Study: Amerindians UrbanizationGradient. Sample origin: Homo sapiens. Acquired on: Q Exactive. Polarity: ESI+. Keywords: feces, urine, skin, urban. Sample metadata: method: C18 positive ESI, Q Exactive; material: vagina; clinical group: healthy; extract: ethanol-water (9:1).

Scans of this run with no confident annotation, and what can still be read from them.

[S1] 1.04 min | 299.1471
MZ = 55.0545, intensity = 1, assignment = C4H7+; MZ = 67.0546, intensity = 1, assignment = C5H7+; MZ = 69.0703, intensity = 1, assignment = C5H9+; MZ = 70.0654, intensity = 1, assignment = C4H8N+; MZ = 81.0699, intensity = 1, assignment = C6H9+; MZ = 83.0858, intensity = 1, assignment = C6H11+; MZ = 87.0443, intensity = 1, assignment = C4H7O2+; MZ = 89.0599, intensity = 1, assignment = C4H9O2+; MZ = 95.0604, intensity = 3, assignment = C5H7N2+; MZ = 95.0857, intensity = 2, assignment = C7H11+; MZ = 95.0955, intensity = 1; MZ = 97.0652, intensity = 1, assignment = C6H9O+; MZ = 97.1017, intensity = 1, assignment = C7H13+; MZ = 99.0442, intensity = 1, assignment = C5H7O2+; MZ = 107.0858, intensity = 1; MZ = 112.0871, intensity = 5, assignment = C5H10N3+; MZ = 114.0915, intensity = 15, assignment = C6H12NO+; MZ = 115.0955, intensity = 1; MZ = 121.0645, intensity = 1; MZ = 121.1013, intensity = 1; MZ = 136.0619, intensity = 17, assignment = C5H6N5+; MZ = 153.0304, intensity = 1, assignment = C6H5N2O3+; MZ = 170.0576, intensity = 4; MZ = 187.0277, intensity = 5; MZ = 199.0941, intensity = 1, assignment = C6H11N6O2+; MZ = 205.0381, intensity = 5; MZ = 221.1649, intensity = 5; MZ = 239.1253, intensity = 2, assignment = C9H15N6O2+ (loss of C2H4O2); MZ = 251.1251, intensity = 1, assignment = C10H15N6O2+ (loss of CH4O2); MZ = 268.2014, intensity = 2; MZ = 281.1345, intensity = 8; MZ = 299.1459, intensity = 100, assignment = C11H19N6O4+ precursor
Call: Ion formula probably C11H19N6O4+.

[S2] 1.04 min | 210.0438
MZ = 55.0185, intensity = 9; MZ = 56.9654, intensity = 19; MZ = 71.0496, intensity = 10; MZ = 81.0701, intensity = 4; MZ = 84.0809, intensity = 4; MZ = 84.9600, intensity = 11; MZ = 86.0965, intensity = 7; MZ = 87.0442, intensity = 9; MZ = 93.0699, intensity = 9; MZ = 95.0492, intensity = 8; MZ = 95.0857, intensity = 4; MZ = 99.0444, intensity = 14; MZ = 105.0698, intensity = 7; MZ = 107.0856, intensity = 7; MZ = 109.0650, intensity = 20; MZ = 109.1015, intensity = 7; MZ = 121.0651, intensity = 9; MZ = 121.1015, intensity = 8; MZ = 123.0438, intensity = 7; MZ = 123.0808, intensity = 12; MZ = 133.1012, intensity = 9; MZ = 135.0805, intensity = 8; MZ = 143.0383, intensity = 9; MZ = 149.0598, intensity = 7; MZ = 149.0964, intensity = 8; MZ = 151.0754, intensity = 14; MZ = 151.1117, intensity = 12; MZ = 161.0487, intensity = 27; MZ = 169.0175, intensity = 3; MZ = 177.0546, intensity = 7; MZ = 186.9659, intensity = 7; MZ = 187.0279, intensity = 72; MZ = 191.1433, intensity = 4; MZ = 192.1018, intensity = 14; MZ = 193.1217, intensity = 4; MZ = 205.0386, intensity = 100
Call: Likely calcium adduct ion: CaC8H12NO3+.

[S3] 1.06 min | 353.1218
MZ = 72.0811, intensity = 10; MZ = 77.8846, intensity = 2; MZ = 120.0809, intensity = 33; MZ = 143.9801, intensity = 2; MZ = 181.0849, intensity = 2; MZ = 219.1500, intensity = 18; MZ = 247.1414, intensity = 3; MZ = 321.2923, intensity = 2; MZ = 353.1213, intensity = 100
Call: Low-mass fragments fit 120.0809 C8H10N+, 72.0811 C4H10N+. Formula: undetermined. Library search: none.

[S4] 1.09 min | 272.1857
MZ = 84.9600, intensity = 6; MZ = 114.0916, intensity = 100, assignment = C6H12NO+; MZ = 172.0608, intensity = 18, assignment = C7H10NO4+; MZ = 192.9106, intensity = 5; MZ = 210.9216, intensity = 3; MZ = 248.9005, intensity = 3
Call: Ion formula probably C14H26NO4+. Another ion of the same compound would help confirm this.

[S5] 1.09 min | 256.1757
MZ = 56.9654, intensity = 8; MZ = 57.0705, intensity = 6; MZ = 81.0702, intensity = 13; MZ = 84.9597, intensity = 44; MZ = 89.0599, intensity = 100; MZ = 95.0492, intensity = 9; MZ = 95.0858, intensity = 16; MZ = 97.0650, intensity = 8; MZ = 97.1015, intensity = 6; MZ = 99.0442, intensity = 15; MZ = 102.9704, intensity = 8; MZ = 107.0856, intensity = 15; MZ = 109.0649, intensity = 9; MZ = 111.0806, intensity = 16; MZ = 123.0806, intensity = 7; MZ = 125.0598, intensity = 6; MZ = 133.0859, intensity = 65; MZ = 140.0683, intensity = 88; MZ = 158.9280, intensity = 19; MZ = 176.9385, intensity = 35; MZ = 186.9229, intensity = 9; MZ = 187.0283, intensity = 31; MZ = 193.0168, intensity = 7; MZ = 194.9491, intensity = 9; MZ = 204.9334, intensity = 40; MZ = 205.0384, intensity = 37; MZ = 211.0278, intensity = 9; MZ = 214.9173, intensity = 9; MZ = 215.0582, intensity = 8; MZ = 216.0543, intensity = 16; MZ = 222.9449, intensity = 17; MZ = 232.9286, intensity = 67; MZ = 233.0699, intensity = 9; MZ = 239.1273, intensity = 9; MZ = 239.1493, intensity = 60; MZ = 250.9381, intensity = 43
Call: Tentatively pentaethylene glycol, OCCOCCOCCOCCOCCO (C10H22O6, [M+NH4]+).

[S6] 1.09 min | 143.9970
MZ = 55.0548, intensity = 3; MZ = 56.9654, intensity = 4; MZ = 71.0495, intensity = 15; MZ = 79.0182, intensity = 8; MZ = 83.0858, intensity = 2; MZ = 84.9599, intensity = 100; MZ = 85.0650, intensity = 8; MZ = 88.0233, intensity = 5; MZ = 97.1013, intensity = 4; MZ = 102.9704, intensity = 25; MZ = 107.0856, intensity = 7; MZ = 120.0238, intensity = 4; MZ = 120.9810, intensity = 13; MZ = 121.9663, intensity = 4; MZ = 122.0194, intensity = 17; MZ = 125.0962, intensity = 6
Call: Likely calcium adduct ion: CaC3H6NO3+.

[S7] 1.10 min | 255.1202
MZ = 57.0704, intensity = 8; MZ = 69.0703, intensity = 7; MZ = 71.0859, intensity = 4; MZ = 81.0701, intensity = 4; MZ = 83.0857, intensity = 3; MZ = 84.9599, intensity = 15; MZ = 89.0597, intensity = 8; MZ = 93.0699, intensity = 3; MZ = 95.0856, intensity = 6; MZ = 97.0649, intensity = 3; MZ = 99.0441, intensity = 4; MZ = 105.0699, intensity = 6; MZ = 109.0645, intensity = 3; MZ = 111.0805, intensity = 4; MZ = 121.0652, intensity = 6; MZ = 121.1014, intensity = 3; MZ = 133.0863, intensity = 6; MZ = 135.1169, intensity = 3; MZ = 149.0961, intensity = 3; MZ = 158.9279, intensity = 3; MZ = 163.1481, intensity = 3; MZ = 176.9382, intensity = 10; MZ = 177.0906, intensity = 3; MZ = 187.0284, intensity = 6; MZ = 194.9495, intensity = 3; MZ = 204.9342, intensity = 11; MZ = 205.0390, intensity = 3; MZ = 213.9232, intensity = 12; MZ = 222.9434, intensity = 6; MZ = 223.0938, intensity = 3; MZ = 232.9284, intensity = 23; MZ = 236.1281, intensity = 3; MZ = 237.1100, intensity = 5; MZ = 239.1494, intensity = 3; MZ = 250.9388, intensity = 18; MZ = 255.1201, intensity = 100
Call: Ion formula probably C11H20NaO5+.

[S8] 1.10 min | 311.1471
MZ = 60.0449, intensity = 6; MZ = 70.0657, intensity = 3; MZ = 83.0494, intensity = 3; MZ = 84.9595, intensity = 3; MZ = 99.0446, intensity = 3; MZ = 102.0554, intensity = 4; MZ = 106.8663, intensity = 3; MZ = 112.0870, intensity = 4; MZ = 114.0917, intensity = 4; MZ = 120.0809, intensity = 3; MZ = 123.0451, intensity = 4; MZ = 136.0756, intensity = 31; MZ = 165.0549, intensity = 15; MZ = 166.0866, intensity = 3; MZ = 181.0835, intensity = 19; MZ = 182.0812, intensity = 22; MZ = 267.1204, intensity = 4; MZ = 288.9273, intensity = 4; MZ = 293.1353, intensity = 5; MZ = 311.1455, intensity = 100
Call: Low-mass fragments fit 120.0809 C8H10N+, 114.0917 C6H12NO+, 112.0870 C5H10N3+, 102.0554 C4H8NO2+, 99.0446 C5H7O2+, 83.0494 C5H7O+, 70.0657 C4H8N+, 60.0449 C2H6NO+. Formula candidates: C12H19N6O4+ (score 0.49, explains 85%). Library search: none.
